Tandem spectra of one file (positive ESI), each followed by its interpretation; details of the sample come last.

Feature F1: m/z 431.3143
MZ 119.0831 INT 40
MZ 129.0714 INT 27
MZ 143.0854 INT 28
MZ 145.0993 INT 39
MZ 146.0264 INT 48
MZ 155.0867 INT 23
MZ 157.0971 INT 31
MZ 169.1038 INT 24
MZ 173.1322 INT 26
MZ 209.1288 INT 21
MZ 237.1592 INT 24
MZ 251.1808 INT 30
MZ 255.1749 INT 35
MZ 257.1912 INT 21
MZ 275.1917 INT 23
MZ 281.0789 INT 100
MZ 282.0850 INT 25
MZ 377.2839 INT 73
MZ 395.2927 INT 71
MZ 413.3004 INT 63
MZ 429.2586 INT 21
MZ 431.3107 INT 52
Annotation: Losses from the precursor: 2 H2O to 395.2927. Small ions: 173.1322 C13H17+, 157.0971 C7H13N2O2+, 143.0854 C11H11+. Retention 180 s.

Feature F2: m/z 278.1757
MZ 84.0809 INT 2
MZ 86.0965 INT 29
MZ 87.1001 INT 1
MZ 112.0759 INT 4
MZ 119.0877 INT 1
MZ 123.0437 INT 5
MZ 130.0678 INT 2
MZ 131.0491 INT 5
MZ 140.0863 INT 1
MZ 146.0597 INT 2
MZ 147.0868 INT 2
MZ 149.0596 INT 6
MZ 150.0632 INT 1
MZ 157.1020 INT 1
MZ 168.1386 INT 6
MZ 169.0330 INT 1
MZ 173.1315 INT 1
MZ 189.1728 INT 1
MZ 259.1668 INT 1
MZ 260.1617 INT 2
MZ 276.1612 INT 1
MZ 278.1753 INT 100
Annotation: [M+H]+ of C16H23NO3, probably O=C(CCCCc1ccc(O)c(O)c1)N1CCCCC1. Likely class: Piperidines. Confidence 0.71. Retention 170 s.
Peak formulas, by exact mass: 84.0809: C5H10N+ tetrahydropyridinium (piperidine type); 86.0965: C5H12N+ from *N1CCCCC1; 112.0759: C6H10NO+ from *C(=O)N1CCCCC1; 123.0437: C7H7O2+ from *Cc1ccc(O)c(O)c1; 131.0491: C9H7O+; 146.0597: C9H8NO+; 149.0596: C9H9O2+; 168.1386: C10H18NO+ from *CCCCC(=O)N1CCCCC1; 278.1753: precursor
Structure candidates for C16H23NO3 [M+H]+, most likely first: O=C(CCCCc1ccc(O)c(O)c1)N1CCCCC1 (71%); not listed (29%)

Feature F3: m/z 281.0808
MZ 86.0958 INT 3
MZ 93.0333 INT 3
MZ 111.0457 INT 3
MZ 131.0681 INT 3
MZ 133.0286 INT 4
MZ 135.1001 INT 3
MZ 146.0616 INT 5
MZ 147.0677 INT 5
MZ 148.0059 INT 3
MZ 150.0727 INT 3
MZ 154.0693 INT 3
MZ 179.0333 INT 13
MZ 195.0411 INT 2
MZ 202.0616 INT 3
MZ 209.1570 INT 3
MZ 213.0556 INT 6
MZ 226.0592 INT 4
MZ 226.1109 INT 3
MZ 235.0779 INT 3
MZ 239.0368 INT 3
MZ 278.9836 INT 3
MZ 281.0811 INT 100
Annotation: Small ions: 93.0333 C6H5O+, 86.0958 C5H12N+. Retention 177 s.

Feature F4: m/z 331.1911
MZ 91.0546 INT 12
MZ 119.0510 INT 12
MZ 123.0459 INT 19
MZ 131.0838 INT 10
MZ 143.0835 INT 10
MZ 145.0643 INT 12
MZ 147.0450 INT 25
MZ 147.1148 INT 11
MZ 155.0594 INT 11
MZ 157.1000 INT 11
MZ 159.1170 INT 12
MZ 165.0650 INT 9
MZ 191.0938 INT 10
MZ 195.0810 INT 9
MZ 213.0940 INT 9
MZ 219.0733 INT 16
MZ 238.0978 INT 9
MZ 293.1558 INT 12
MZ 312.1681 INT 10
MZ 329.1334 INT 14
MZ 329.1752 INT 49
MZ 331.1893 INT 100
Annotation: Tentative composition C20H27O4+. Retention 170 s.

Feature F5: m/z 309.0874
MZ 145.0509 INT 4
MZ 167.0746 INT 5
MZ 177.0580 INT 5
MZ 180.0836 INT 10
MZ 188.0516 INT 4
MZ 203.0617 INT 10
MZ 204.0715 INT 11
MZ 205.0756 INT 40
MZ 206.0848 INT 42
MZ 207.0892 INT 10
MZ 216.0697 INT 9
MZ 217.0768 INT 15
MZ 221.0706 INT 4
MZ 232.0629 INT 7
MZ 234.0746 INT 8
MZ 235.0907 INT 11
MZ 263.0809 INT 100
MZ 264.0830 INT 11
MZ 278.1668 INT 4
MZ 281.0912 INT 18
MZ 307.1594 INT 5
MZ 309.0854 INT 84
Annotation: Tentative composition C17H13N2O4+. A better scan would help confirm this. Confidence 0.83. Retention 173 s.
Peak formulas, by exact mass: 205.0756: C14H9N2+; 217.0768: C15H9N2+ (loss of C2H4O4); 263.0809: C16H11N2O2+ (loss of CH2O2); 281.0912: C16H13N2O3+ (loss of CO); 309.0854: precursor
Structure candidates for C17H12N2O4 [M+H]+, most likely first: Flazin, O=C(O)c1cc2c([nH]c3ccccc32)c(-c2ccc(CO)o2)n1 (34%); Chaetominedione, O=c1[nH]c(O)c2cc3ccccc3nc2c1-c1ccc(CO)o1 (3%); not listed (63%)

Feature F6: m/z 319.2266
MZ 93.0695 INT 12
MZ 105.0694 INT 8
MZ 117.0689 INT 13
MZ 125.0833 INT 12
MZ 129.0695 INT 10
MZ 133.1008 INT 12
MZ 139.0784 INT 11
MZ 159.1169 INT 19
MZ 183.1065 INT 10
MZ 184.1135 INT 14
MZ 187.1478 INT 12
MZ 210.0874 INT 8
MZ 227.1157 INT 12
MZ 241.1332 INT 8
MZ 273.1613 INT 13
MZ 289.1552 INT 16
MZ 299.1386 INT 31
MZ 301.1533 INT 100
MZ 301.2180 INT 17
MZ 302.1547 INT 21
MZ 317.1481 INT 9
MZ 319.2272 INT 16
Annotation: Composition C20H31O3+; not identified further. Some main peaks are unassigned, so the spectrum may be mixed. Retention 173 s.

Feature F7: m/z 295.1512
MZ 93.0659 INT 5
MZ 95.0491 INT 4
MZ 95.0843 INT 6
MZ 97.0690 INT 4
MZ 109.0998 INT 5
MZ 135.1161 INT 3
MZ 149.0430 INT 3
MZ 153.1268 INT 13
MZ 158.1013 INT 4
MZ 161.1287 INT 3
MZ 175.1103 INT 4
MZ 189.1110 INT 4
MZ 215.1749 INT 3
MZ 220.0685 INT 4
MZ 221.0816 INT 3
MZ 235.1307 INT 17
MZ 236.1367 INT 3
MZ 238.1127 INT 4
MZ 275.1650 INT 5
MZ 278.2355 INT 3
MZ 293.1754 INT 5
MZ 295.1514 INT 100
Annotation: Tentative composition C14H24NaO5+. Retention 177 s.

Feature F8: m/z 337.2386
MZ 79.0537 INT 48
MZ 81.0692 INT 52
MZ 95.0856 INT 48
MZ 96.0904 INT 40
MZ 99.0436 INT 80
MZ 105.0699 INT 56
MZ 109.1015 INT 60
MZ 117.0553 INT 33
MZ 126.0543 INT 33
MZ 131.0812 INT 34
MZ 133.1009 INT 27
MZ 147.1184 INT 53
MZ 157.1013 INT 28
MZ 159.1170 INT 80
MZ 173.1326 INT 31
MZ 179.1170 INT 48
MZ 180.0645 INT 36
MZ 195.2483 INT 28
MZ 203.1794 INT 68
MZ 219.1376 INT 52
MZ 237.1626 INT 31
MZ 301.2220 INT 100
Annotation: Small ions: 173.1326 C13H17+, 159.1170 C12H15+, 133.1009 C10H13+, 131.0812 C5H11N2O2+, 109.1015 C8H13+, 105.0699 C8H9+, 95.0856 C7H11+, 81.0692 C6H9+, 79.0537 C6H7+. Retention 173 s.

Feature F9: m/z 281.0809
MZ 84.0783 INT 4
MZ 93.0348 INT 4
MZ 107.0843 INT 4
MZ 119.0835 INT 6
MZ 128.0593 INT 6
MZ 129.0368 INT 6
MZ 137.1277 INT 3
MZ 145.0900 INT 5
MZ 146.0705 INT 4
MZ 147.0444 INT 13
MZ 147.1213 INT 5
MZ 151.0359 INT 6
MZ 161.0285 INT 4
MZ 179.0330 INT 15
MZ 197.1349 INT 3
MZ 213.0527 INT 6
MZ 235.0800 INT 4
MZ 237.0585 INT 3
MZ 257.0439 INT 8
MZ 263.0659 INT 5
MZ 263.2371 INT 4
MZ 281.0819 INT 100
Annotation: Composition C17H13O4+; not identified further. Retention 176 s.

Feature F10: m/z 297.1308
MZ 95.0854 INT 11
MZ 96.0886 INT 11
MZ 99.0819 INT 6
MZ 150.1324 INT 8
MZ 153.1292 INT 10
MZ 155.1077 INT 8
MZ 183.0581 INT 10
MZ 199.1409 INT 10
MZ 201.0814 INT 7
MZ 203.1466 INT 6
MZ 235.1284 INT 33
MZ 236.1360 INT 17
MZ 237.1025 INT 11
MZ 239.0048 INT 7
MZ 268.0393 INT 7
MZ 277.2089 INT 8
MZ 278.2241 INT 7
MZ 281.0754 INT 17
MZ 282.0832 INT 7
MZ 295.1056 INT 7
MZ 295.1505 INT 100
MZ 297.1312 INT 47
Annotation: Composition C13H22NaO6+; not identified further. A better scan would help confirm this. Some main peaks are unassigned, so the spectrum may be mixed. Retention 177 s.

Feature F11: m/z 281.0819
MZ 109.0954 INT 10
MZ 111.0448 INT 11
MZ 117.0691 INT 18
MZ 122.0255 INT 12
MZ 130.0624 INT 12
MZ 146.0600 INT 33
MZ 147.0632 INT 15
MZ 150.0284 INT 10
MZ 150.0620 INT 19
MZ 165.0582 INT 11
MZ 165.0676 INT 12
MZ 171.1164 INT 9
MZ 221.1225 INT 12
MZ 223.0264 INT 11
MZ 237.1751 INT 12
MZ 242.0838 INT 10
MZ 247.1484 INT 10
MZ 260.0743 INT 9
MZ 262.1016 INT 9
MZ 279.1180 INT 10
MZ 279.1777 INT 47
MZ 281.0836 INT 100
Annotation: Small ions: 171.1164 C13H15+, 117.0691 C9H9+. Retention 170 s.

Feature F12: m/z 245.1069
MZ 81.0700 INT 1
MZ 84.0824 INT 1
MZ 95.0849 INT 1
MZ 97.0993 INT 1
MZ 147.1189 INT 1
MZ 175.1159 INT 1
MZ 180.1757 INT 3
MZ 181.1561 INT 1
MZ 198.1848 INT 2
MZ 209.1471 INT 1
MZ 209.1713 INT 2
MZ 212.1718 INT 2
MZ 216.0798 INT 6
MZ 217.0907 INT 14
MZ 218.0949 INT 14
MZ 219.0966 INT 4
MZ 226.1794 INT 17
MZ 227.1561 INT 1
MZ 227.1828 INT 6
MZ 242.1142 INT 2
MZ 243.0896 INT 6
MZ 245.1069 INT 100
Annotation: Losses from the precursor: HCN to 218.0949. Small ions: 81.0700 C6H9+. Retention 180 s.

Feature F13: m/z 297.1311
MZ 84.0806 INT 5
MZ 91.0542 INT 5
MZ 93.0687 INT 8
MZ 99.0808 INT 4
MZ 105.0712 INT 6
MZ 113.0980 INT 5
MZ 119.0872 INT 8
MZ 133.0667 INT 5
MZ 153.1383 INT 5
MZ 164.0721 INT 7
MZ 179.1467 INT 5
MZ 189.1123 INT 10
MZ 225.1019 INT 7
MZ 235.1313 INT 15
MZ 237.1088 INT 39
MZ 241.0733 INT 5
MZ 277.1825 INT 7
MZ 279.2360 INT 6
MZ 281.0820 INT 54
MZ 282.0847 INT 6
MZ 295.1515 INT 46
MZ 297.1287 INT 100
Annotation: Tentative composition C13H22NaO6+. Retention 176 s.

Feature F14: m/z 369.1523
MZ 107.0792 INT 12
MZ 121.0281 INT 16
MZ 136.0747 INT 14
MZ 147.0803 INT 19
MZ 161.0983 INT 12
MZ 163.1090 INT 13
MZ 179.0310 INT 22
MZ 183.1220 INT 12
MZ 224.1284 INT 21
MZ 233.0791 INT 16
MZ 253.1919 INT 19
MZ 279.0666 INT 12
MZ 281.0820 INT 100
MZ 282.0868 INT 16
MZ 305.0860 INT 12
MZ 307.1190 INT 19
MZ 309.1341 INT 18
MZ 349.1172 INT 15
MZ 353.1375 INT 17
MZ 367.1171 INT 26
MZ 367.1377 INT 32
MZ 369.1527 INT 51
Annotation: Tentative composition C16H26NaO8+. A better scan would help confirm this. Some main peaks are unassigned, so the spectrum may be mixed. Retention 170 s.

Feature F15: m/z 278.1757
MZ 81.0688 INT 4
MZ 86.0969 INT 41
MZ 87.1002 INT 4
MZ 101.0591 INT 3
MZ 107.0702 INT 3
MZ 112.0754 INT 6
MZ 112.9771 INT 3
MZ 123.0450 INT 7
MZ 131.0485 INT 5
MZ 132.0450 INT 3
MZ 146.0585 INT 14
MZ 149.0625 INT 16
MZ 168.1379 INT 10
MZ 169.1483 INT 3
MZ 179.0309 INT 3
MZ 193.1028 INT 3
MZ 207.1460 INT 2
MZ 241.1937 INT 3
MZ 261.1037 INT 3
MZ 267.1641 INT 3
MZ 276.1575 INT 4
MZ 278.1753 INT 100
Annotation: Ion C16H24NO3+, likely [M+H]+ of C16H23NO3; structure open. Confidence 0.80. Retention 170 s.
Peak formulas, by exact mass: 86.0969: C5H12N+; 101.0591: C5H9O2+; 107.0702: C4H11O3+; 112.0754: C6H10NO+; 131.0485: C9H7O+; 132.0450: C8H6NO+; 168.1379: C10H18NO+; 278.1753: precursor
Structure candidates for C16H23NO3 [M+H]+, most likely first: O=C(CCCCc1ccc(O)c(O)c1)N1CCCCC1 (33%); not listed (67%)

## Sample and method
Sample origin: Homo sapiens
Mass spectrometer: maXis
Material: feces (swab extract)
Extract: 90% ethanol
Method: RP C18 LC-MS/MS positive, maXis qTOF
Dataset: AMG 500 antibiotics 09222016
